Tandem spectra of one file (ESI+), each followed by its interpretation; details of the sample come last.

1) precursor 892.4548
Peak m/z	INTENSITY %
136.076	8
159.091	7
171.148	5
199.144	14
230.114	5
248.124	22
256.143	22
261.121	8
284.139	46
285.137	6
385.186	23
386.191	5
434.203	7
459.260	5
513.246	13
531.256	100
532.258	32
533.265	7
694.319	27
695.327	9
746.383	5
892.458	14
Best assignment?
[M+H]+ of C44H61N9O11; probably CC(C)C(N)C(=O)NC(C(=O)NC(Cc1ccc(O)cc1)C(=O)N1CCCC1C(=O)NC(Cc1c[nH]c2ccccc12)C(=O)NC(C(=O)NC(CCC(N)=O)C(=O)O)C(C)O)C(C)C or a near isomer. (p = 0.76). tR 202 s.
Candidates for C44H61N9O11 [M+H]+, with the chance of each: CC(C)C(N)C(=O)NC(C(=O)NC(Cc1ccc(O)cc1)C(=O)N1CCCC1C(=O)NC(Cc1c[nH]c2ccccc12)C(=O)NC(C(=O)NC(CCC(N)=O)C(=O)O)C(C)O)C(C)C, p=76% | not listed, p=24%
Peak formulas, by exact mass: 892.458: precursor | 256.143: C15H18N3O+ | 199.144: C10H19N2O2+ | 171.148: C9H19N2O+ | 159.091: C10H11N2+ | 136.076: C8H10NO+

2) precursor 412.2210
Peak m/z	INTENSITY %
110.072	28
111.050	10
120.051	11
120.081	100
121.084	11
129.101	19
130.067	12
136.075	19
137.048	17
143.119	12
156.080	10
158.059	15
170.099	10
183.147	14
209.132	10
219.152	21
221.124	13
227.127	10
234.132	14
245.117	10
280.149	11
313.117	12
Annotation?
Ion C23H30N3O4+, likely [M+H]+ of C23H29N3O4; structure open. A better scan would help confirm this. (p = 0.70). tR 209 s.
Candidates for C23H29N3O4 [M+H]+, with the chance of each: Phe-Val-Phe, CC(C)C(NC(=O)C(N)Cc1ccccc1)C(=O)NC(Cc1ccccc1)C(=O)O, p=25% | Phe-Phe-Val, CC(C)C(NC(=O)C(Cc1ccccc1)NC(=O)C(N)Cc1ccccc1)C(=O)O, p=3% | Val-Phe-Phe, CC(C)C(N)C(=O)NC(Cc1ccccc1)C(=O)NC(Cc1ccccc1)C(=O)O, p=3% | not listed, p=69%
Peak formulas, by exact mass: 313.117: C17H17N2O4+ | 245.117: C15H17O3+ | 227.127: C12H19O4+ | 209.132: C16H17+ | 183.147: C10H19N2O+ | 158.059: C10H8NO+ | 156.080: C11H10N+ | 143.119: C7H15N2O+ | 136.075: C8H10NO+ | 129.101: C6H13N2O+ | 120.081: C8H10N+

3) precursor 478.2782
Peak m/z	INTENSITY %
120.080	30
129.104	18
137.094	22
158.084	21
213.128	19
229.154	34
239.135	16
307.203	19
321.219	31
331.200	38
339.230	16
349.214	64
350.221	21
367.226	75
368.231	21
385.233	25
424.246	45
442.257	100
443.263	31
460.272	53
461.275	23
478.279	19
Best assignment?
Ion C26H40NO7+, likely [M+H]+ of C26H39NO7; structure open. A better scan would help confirm this. (p = 0.82). tR 219 s.
Peak formulas, by exact mass: 478.279: precursor | 460.272: C26H38NO6+ | 442.257: C26H36NO5+ | 424.246: C26H34NO4+ | 385.233: C24H33O4+ | 367.226: C24H31O3+ | 350.221: C16H32NO7+ | 349.214: C24H29O2+ | 339.230: C23H31O2+ | 321.219: C23H29O+ | 213.128: C15H17O+ | 120.080: C8H10N+

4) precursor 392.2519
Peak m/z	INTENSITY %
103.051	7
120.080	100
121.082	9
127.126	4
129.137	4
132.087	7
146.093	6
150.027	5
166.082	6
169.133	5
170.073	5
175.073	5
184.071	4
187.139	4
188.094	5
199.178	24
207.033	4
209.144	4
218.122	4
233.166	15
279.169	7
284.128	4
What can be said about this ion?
Ion C21H34N3O4+, likely [M+H]+ of C21H33N3O4; structure open. (p = 0.85). tR 225 s.
Candidates for C21H33N3O4 [M+H]+, with the chance of each: Phe-Leu-Leu, CC(C)CC(NC(=O)C(CC(C)C)NC(=O)C(N)Cc1ccccc1)C(=O)O, p=16% | Leu-Leu-Phe, CC(C)CC(N)C(=O)NC(CC(C)C)C(=O)NC(Cc1ccccc1)C(=O)O, p=9% | Leu-Phe-Leu, CC(C)CC(N)C(=O)NC(Cc1ccccc1)C(=O)NC(CC(C)C)C(=O)O, p=8% | Phe-Leu-Ile, CCC(C)C(NC(=O)C(CC(C)C)NC(=O)C(N)Cc1ccccc1)C(=O)O, p=8% | Phe-Ile-Ile, CCC(C)C(NC(=O)C(NC(=O)C(N)Cc1ccccc1)C(C)CC)C(=O)O, p=8% | not listed, p=51%
Peak formulas, by exact mass: 279.169: C15H23N2O3+ | 233.166: C14H21N2O+ | 199.178: C11H23N2O+ | 169.133: C9H17N2O+ | 166.082: C4H12N3O4+ | 146.093: C5H12N3O2+ | 129.137: C7H17N2+ | 120.080: C8H10N+ | 103.051: C3H7N2O2+

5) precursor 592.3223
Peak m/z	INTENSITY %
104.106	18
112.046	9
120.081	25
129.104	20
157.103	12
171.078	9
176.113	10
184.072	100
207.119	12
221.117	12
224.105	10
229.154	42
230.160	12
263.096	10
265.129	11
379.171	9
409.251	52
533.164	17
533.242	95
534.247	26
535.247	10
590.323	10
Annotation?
Best ion formula, uncertain: C28H51NO10P+. (p = 0.59). tR 232 s.
Candidates for C28H50NO10P [M+H]+, with the chance of each: 2-(prostaglandin H2)-glycero-3-phosphocholine, CCCCCC(O)C=CC1C2CC(OO2)C1CC=CCCCC(=O)OC(CO)COP(=O)([O-])OCC[N+](C)(C)C, p=34% | 2-(prostaglandin E2)-glycero-3-phosphocholine, CCCCCC(O)C=CC1C(O)CC(=O)C1CC=CCCCC(=O)OC(CO)COP(=O)([O-])OCC[N+](C)(C)C, p=17% | not listed, p=49%
Peak formulas, by exact mass: 409.251: C23H38O4P+ | 379.171: C13H32O10P+ | 265.129: C11H21O7+ | 221.117: C13H17O3+ | 207.119: C16H15+ | 184.072: C5H15NO4P+ | 120.081: C8H10N+ | 104.106: C5H14NO+

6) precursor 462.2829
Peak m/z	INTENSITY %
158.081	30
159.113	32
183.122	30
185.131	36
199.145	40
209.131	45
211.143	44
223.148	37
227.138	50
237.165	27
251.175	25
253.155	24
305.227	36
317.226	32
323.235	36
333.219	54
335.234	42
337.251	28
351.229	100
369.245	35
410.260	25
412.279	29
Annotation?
Best ion formula, uncertain: C26H40NO6+. (p = 0.54). tR 243 s.
Peak formulas, by exact mass: 369.245: C24H33O3+ | 351.229: C24H31O2+ | 337.251: C24H33O+ | 335.234: C24H31O+ | 333.219: C24H29O+ | 323.235: C23H31O+ | 317.226: C24H29+ | 305.227: C23H29+ | 253.155: C18H21O+ | 237.165: C18H21+ | 223.148: C17H19+ | 209.131: C16H17+ | 199.145: C15H19+ | 185.131: C14H17+ | 158.081: C7H12NO3+

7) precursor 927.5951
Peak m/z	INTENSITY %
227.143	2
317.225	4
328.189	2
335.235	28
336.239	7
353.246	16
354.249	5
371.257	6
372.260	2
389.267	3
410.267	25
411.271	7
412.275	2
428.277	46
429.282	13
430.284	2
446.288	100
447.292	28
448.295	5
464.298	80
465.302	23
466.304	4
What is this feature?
Best ion formula, uncertain: C52H83N2O12+. Likely class: Steroids and steroid derivatives. (p = 0.86). tR 257 s.
Peak formulas, by exact mass: 428.277: C26H38NO4+ | 410.267: C26H36NO3+

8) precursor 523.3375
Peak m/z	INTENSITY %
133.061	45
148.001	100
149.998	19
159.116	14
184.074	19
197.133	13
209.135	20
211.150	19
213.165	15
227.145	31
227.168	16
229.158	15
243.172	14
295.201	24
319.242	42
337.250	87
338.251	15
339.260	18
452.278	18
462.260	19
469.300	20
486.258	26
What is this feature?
[M+H]+ of C28H46N2O7; probably Asn-CA, CC(CCC(=O)NC(CC(N)=O)C(=O)O)C1CCC2C3C(O)CC4CC(O)CCC4(C)C3CC(O)C12C or a near isomer. (p = 0.84). tR 261 s.
Candidates, with the chance of each: Asn-CA, CC(CCC(=O)NC(CC(N)=O)C(=O)O)C1CCC2C3C(O)CC4CC(O)CCC4(C)C3CC(O)C12C as [M+H]+, p=40% | CC(CCC(=O)ON1C(=O)CCC1=O)C1CCC2C3C(O)CC4CC(O)CCC4(C)C3CC(O)C12C as [M+NH4]+, p=4% | not listed, p=56%
Peak formulas, by exact mass: 469.300: C28H41N2O4+ | 452.278: C28H38NO4+ | 339.260: C19H35N2O3+ | 337.250: C19H33N2O3+ | 295.201: C16H27N2O3+ | 229.158: C16H21O+ | 227.145: C16H19O+ | 213.165: C16H21+ | 197.133: C15H17+ | 184.074: C12H10NO+ | 159.116: C12H15+ | 133.061: C4H9N2O3+

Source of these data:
Source given for the study: animalia
Mass spectrometer: maXis
Preparation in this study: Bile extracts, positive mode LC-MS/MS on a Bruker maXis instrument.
Material: bile
Method: positive mode LC-MS/MS, maXis
Dataset: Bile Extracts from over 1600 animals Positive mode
